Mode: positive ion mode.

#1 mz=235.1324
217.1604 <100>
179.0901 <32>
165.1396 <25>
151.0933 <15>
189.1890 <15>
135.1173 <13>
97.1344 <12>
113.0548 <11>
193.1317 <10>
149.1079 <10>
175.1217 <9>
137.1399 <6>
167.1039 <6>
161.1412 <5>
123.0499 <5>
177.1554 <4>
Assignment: The ion is C14H19O3+. A better scan would help confirm this. Much of the strong signal is not assigned to this ion. tR 523 s.

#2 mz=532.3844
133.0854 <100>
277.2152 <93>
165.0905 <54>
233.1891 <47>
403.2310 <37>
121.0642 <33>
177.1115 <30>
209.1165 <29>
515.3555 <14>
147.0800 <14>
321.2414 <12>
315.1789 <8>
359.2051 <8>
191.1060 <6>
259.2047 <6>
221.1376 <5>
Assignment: [M+NH4]+ of C28H50O8, probably CC(C)(C)CC(C)(C)c1ccc(OCCOCCOCCOCCOCCOCCOCCO)cc1. Class: Benzene and substituted derivatives. tR 523 s.
Annotated peaks: m/z 121.0642 C8H9O+ | m/z 147.0800 C10H11O+ | m/z 165.0905 C10H13O2+ | m/z 191.1060 C12H15O2+ | m/z 209.1165 C12H17O3+ | m/z 233.1891 C16H25O+ from *CCOc1ccc(C(C)(C)CC(C)(C)C)cc1 | m/z 259.2047 C18H27O+ | m/z 277.2152 C18H29O2+ from *CCOCCOc1ccc(C(C)(C)CC(C)(C)C)cc1 | m/z 315.1789 C16H27O6+ | m/z 359.2051 C18H31O7+ (C10H23NO lost) | m/z 403.2310 C20H35O8+ from *c1ccc(OCCOCCOCCOCCOCCOCCOCCO)cc1 | m/z 515.3555 C28H51O8+ (NH3 lost)
Chance of each structure for C28H50O8 [M+NH4]+: CC(C)(C)CC(C)(C)c1ccc(OCCOCCOCCOCCOCCOCCOCCO)cc1 0.74 | something else 0.26

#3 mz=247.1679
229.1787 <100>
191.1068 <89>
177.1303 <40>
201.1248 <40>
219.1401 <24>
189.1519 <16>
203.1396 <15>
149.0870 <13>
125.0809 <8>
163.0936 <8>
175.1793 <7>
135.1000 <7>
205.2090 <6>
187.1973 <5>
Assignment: The ion is C16H23O2+. A better scan would help confirm this. Much of the strong signal is not assigned to this ion. tR 526 s.

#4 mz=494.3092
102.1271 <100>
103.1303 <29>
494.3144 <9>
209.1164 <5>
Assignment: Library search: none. Ranked ion formulas (unconfirmed): C27H44NO7+ 0.14. Low-mass fragments fit 102.1271 C6H16N+. tR 527 s.

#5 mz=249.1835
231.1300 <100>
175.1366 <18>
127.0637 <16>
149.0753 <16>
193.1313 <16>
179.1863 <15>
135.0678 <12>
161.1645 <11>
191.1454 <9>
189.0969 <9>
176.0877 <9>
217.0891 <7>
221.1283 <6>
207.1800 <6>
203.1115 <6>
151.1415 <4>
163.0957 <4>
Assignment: The ion is C16H25O2+. A better scan would help confirm this. Much of the strong signal is not assigned to this ion. tR 529 s.

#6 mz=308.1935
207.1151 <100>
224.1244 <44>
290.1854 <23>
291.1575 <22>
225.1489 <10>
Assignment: The ion is C16H26N3O3+. A better scan would help confirm this. Much of the strong signal is not assigned to this ion. tR 530 s.

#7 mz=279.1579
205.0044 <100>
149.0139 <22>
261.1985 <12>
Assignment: The ion is C16H23O4+. A better scan would help confirm this. Much of the strong signal is not assigned to this ion. tR 532 s.

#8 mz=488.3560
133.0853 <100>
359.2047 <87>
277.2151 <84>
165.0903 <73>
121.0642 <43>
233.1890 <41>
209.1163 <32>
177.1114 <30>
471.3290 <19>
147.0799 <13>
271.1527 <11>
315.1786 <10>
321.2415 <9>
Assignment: [M+NH4]+ of C26H46O7, probably CC(C)(C)CC(C)(C)c1ccc(OCCOCCOCCOCCOCCOCCO)cc1. Class: Benzene and substituted derivatives. tR 535 s.
Annotated peaks: m/z 121.0642 C8H9O+ | m/z 147.0799 C10H11O+ | m/z 165.0903 C10H13O2+ | m/z 209.1163 C12H17O3+ | m/z 233.1890 C16H25O+ from *CCOc1ccc(C(C)(C)CC(C)(C)C)cc1 | m/z 271.1527 C14H23O5+ | m/z 315.1786 C16H27O6+ (C10H23NO lost) | m/z 359.2047 C18H31O7+ from *c1ccc(OCCOCCOCCOCCOCCOCCO)cc1 | m/z 471.3290 C26H47O7+ (NH3 lost)
Chance of each structure for C26H46O7 [M+NH4]+: CC(C)(C)CC(C)(C)c1ccc(OCCOCCOCCOCCOCCOCCO)cc1 0.73 | something else 0.27

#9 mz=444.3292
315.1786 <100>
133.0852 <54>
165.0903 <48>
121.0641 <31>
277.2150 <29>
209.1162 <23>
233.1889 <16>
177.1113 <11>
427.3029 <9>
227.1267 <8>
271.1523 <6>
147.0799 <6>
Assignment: [M+NH4]+ of C24H42O6, probably CC(C)(C)CC(C)(C)c1ccc(OCCOCCOCCOCCOCCO)cc1. Class: Benzene and substituted derivatives. tR 540 s.
Annotated peaks: m/z 121.0641 C8H9O+ | m/z 147.0799 C10H11O+ | m/z 165.0903 C10H13O2+ | m/z 209.1162 C12H17O3+ | m/z 227.1267 C12H19O4+ | m/z 233.1889 C16H25O+ from *CCOc1ccc(C(C)(C)CC(C)(C)C)cc1 | m/z 271.1523 C14H23O5+ (C10H23NO lost) | m/z 315.1786 C16H27O6+ from *c1ccc(OCCOCCOCCOCCOCCO)cc1 | m/z 427.3029 C24H43O6+ (NH3 lost)
Chance of each structure for C24H42O6 [M+NH4]+: CC(C)(C)CC(C)(C)c1ccc(OCCOCCOCCOCCOCCO)cc1 0.71 | CCCCCC(C)(C)c1ccc(OCCOCCOCCOCCOCCO)cc1 0.04 | something else 0.25

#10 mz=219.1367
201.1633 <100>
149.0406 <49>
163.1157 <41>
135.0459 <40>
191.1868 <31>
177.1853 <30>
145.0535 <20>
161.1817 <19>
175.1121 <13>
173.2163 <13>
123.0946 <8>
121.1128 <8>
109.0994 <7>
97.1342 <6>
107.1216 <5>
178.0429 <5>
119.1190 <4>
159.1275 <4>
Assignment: Tentative composition C14H19O2+. A better scan would help confirm this. Much of the strong signal is not assigned to this ion. tR 542 s.

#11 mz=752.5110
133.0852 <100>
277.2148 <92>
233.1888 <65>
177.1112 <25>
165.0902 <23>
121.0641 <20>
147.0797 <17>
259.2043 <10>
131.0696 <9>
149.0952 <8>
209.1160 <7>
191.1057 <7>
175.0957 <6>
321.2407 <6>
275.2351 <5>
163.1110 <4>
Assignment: [M+NH4]+ of C38H70O13; a weak lead is CC(C)(C)CC(C)(C)c1ccc(OCCOCCOCCOCCOCCOCCOCCOCCOCCOCCOCCOCCO)cc1 or something close to it. tR 548 s.
Annotated peaks: m/z 121.0641 C8H9O+ | m/z 131.0696 C6H11O3+ | m/z 133.0852 C6H13O3+ | m/z 147.0797 C10H11O+ | m/z 149.0952 C10H13O+ | m/z 163.1110 C11H15O+ | m/z 165.0902 C10H13O2+ | m/z 175.0957 C8H15O4+ | m/z 177.1112 C8H17O4+ | m/z 191.1057 C12H15O2+ | m/z 209.1160 C12H17O3+ | m/z 233.1888 C16H25O+ | m/z 259.2043 C18H27O+ | m/z 275.2351 C19H31O+ | m/z 277.2148 C18H29O2+ | m/z 321.2407 C20H33O3+
Chance of each structure for C38H70O13 [M+NH4]+: CC(C)(C)CC(C)(C)c1ccc(OCCOCCOCCOCCOCCOCCOCCOCCOCCOCCOCCOCCO)cc1 0.25 | CCCCCCCCc1ccc(OCCOCCOCCOCCOCCOCCOCCOCCOCCOCCOCCOCCO)cc1 0.17 | something else 0.58

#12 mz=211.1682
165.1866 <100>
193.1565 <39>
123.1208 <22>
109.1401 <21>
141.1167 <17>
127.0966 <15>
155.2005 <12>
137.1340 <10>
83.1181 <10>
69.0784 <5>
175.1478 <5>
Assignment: The ion is C13H23O2+. A better scan would help confirm this. Much of the strong signal is not assigned to this ion. tR 550 s.

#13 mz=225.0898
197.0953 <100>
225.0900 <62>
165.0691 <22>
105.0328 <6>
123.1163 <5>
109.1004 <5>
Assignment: Tentatively methyl 2-hydroxy-2,2-diphenylacetate, COC(=O)C(O)(c1ccccc1)c1ccccc1 (C15H14O3, [M+H-H2O]+). tR 551 s.
Annotated peaks: m/z 105.0328 C7H5O+ (C8H8O lost) | m/z 165.0691 C13H9+ (C2H4O2 lost) | m/z 197.0953 C14H13O+ (CO lost) | m/z 225.0900 C15H13O2+ (precursor)
Chance of each structure for C15H14O3 [M+H-H2O]+: methyl 2-hydroxy-2,2-diphenylacetate, COC(=O)C(O)(c1ccccc1)c1ccccc1 0.66 | something else 0.34

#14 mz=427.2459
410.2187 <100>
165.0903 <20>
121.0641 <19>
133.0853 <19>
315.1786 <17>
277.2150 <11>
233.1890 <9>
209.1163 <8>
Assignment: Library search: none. No formula scored well. Low-mass fragments fit 133.0853 C6H13O3+, 121.0641 C8H9O+. tR 553 s.

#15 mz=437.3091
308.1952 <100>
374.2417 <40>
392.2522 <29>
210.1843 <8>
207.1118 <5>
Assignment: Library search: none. Ranked ion formulas (unconfirmed): C23H41N4O4+ 0.71. The first would be C23H40N4O4 as [M+H]+. If C23H41N4O4+: fragments: 392.2522 C21H34N3O4+, 374.2417 C21H32N3O3+, 308.1952 C16H26N3O3+, 210.1843 C13H24NO+, 207.1118 C11H15N2O2+. Neutral losses: C2H7N to 392.2522. tR 558 s.

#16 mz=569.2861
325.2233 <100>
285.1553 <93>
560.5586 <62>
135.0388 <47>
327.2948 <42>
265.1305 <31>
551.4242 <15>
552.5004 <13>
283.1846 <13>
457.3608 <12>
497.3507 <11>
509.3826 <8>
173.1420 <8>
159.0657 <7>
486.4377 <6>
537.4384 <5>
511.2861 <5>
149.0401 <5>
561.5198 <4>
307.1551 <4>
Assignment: Tentative composition C36H41O6+. A better scan would help confirm this. Much of the strong signal is not assigned to this ion. tR 560 s.

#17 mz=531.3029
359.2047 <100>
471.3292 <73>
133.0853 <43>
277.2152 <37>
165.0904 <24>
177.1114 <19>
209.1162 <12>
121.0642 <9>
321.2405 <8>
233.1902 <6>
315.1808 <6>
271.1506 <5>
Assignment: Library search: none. No formula scored well. Low-mass fragments fit 133.0853 C6H13O3+, 121.0642 C8H9O+. tR 563 s.

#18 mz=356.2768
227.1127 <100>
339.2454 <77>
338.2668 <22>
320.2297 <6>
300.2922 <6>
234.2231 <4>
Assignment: Tentative composition C20H38NO4+. A better scan would help confirm this. tR 567 s.

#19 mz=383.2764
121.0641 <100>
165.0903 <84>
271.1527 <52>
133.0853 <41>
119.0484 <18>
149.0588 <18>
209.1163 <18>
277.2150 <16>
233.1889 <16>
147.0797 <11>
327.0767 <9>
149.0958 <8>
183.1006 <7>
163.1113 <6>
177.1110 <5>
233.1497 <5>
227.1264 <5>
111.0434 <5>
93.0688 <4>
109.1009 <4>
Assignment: [M+H]+ of C22H38O5, probably Triton X-45(n=4), CC(C)(C)CC(C)(C)c1ccc(OCCOCCOCCOCCO)cc1. Class: Benzene and substituted derivatives. tR 573 s.
Annotated peaks: m/z 93.0688 C7H9+ | m/z 109.1009 C8H13+ | m/z 111.0434 C6H7O2+ | m/z 119.0484 C8H7O+ | m/z 121.0641 C8H9O+ | m/z 147.0797 C10H11O+ | m/z 149.0588 C9H9O2+ | m/z 149.0958 C10H13O+ | m/z 163.1113 C11H15O+ | m/z 165.0903 C10H13O2+ | m/z 183.1006 C10H15O3+ | m/z 209.1163 C12H17O3+ (C10H22O2 lost) | m/z 227.1264 C12H19O4+ (C10H20O lost) | m/z 233.1889 C16H25O+ from *CCOc1ccc(C(C)(C)CC(C)(C)C)cc1 | m/z 271.1527 C14H23O5+ from *c1ccc(OCCOCCOCCOCCO)cc1 | m/z 277.2150 C18H29O2+ from *CCOCCOc1ccc(C(C)(C)CC(C)(C)C)cc1
Chance of each structure for C22H38O5 [M+H]+: Triton X-45(n=4), CC(C)(C)CC(C)(C)c1ccc(OCCOCCOCCOCCO)cc1 0.75 | something else 0.25

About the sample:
Species: Homo sapiens
Acquired on: LTQ Orbitrap Velos
Preparation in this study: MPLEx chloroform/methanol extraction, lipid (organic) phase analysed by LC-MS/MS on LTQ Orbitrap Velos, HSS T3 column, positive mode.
Sample: method: lipidomics, positive mode, HSS T3 column, LTQ Orbitrap Velos; treatment: icMERS-CoV infection; extract: MPLEx chloroform phase (lipids); material: primary human microvascular endothelial cells; time: 12 h
Study: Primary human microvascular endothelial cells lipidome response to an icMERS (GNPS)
Tags: omics, lipidomics, MERS-CoV
MassIVE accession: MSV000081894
